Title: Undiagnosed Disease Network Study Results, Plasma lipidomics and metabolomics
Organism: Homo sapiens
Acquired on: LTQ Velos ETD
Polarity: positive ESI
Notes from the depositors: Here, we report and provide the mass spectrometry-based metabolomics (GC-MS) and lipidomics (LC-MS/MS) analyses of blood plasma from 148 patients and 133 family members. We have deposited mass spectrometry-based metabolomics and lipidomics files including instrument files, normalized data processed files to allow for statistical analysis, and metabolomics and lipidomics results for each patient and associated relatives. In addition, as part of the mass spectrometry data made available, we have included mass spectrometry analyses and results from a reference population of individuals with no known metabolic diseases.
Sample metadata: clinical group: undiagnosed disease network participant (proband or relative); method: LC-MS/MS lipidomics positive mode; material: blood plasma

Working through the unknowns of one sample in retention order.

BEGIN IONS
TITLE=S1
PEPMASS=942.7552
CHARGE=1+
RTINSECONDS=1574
269.288 4
285.192 3
311.209 7
335.216 3
337.258 14 C17H37O6+
339.283 4
595.541 6
597.486 61 C39H65O4+
599.493 6
621.526 100 C42H69O3+
623.509 72 C44H65NO+•
625.532 4 C45H69O+
645.467 12
647.517 16
671.627 4
907.719 8 C61H95O5+ (H2O + NH3 lost)
925.109 8
925.797 86
END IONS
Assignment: Best ion formula, uncertain: C61H100NO6+. Likely class: Glycerolipids.

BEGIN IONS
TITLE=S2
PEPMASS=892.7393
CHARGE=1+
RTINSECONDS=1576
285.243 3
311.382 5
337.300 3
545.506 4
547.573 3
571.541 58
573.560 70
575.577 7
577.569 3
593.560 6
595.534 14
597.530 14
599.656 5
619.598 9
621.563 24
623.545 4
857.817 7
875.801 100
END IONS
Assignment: Composition C57H98NO6+; not identified further.

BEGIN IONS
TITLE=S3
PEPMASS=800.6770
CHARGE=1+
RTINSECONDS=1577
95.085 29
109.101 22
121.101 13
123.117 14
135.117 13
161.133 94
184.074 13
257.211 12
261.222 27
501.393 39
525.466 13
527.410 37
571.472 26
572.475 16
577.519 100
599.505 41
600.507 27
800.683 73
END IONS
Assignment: Low-mass fragments fit 161.133 C12H17+, 135.117 C10H15+, 123.117 C9H15+, 121.101 C9H13+, 109.101 C8H13+, 95.085 C7H11+. No confident formula. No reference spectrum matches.
